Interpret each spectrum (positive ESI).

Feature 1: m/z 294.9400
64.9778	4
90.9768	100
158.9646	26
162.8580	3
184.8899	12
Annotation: Likely inorganic or metal-containing ion. Estimated probability 0.80. RT = 7.7 min

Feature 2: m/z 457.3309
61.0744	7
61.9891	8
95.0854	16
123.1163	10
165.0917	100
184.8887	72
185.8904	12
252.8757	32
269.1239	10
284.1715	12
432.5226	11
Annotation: Ion formula probably C29H45O4+. RT = 7.7 min

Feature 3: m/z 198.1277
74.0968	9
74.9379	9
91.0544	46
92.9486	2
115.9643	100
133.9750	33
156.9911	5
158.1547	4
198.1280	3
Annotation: Composition C14H16N+; not identified further. Much of the strong signal is not assigned to this ion. RT = 7.7 min

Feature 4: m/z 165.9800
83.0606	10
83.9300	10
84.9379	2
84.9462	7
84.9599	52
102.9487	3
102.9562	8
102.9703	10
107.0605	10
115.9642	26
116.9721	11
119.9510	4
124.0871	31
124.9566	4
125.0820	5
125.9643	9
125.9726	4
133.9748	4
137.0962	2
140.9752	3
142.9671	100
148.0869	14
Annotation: Likely inorganic or metal-containing ion. This scan alone may not settle the call. Estimated probability 0.78. RT = 7.8 min

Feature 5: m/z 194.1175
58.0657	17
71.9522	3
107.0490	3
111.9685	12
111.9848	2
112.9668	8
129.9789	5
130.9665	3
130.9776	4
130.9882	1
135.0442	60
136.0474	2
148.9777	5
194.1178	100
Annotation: C11H16NO2+; most likely C11H16NO2 as [M]+. No structure assigned. Estimated probability 0.75. RT = 7.8 min.
Chance of each structure for C11H16NO2 [M]+: (4-carboxyphenyl)methyl-trimethylazanium, C[N+](C)(C)Cc1ccc(C(=O)O)cc1 0.53; none of these 0.47
Peaks: 58.0657 C3H8N+; 107.0490 C7H7O+ loss of C4H9NO; 135.0442 C8H7O2+ loss of C3H9N; 194.1178 precursor

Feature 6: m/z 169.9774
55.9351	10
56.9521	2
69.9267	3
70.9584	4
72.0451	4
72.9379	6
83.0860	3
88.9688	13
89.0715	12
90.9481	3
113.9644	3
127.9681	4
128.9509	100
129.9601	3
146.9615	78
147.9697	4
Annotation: Likely inorganic or metal-containing ion. Estimated probability 0.80. RT = 7.8 min

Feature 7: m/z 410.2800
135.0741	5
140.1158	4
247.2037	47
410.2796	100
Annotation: Ion formula probably C25H36N3O2+. RT = 7.8 min

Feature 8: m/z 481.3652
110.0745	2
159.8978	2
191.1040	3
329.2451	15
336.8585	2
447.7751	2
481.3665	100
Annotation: Ion formula probably C30H50NaO3+. This scan alone may not settle the call. Estimated probability 0.69. RT = 7.9 min.
Peaks: 191.1040 C10H16NaO2+; 329.2451 C20H34NaO2+; 481.3665 precursor

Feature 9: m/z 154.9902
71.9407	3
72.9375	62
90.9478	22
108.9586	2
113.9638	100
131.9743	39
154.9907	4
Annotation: Likely inorganic or metal-containing ion. Estimated probability 0.80. RT = 7.9 min

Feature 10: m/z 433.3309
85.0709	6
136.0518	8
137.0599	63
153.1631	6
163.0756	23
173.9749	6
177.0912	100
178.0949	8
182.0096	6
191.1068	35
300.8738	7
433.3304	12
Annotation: Tentatively Cc1cc(O)cc2c1OC(C)(CCCC(C)CCCC(C)CCCC(C)C(=O)O)CC2 or a related isomer (C27H44O4, [M+H]+). Likely class: Prenol lipids. Estimated probability 0.68. RT = 8.0 min.
Chance of each structure for C27H44O4 [M+H]+: Cc1cc(O)cc2c1OC(C)(CCCC(C)CCCC(C)CCCC(C)C(=O)O)CC2 0.68; none of these 0.32
Peaks: 137.0599 C8H9O2+; 153.1631 C11H21+; 163.0756 C10H11O2+; 177.0912 C11H13O2+; 191.1068 C12H15O2+; 433.3304 precursor

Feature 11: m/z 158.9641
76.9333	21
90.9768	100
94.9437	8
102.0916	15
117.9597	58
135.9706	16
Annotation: Likely inorganic or metal-containing ion. Estimated probability 0.80. RT = 8.0 min

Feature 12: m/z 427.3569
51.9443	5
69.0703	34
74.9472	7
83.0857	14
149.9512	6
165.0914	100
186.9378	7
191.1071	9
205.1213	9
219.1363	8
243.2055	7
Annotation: Tentatively CC(C)=CCCC(C)=CCCC(C)CCCC1(C)CCc2c(C)c(O)c(C)c(C)c2O1 or a related isomer (C29H46O2, [M+H]+). Likely class: Prenol lipids. Estimated probability 0.52. RT = 8.1 min.
Chance of each structure for C29H46O2 [M+H]+: CC(C)=CCCC(C)=CCCC(C)CCCC1(C)CCc2c(C)c(O)c(C)c(C)c2O1 0.32; none of these 0.68
Peaks: 69.0703 C5H9+; 83.0857 C6H11+; 165.0914 C10H13O2+; 191.1071 C12H15O2+

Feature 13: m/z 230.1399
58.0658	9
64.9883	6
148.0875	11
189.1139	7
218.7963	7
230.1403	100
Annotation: Composition C12H16N5+; not identified further. This scan alone may not settle the call. Estimated probability 0.98. RT = 8.1 min.
Peaks: 58.0658 C3H8N+; 148.0875 C8H10N3+ loss of C4H6N2; 189.1139 C10H13N4+ loss of C2H3N; 230.1403 precursor

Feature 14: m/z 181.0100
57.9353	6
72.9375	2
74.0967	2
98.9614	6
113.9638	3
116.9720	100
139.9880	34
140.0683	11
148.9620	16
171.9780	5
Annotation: Likely inorganic or metal-containing ion. Estimated probability 0.80. RT = 8.1 min

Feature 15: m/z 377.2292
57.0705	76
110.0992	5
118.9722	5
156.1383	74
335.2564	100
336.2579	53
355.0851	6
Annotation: Low-mass fragments fit 156.1383 C9H18NO+, 57.0705 C4H9+. Formula: undetermined. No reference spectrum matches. RT = 8.2 min

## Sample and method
Sample origin: Rattus norvegicus
Acquired on: Q Exactive
Preparation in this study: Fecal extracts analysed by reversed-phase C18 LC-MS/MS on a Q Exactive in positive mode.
Run details: material: feces; treatment: control diet; setting: normal light-dark cycle
Project: ONR Primary - Rat - fecal
MassIVE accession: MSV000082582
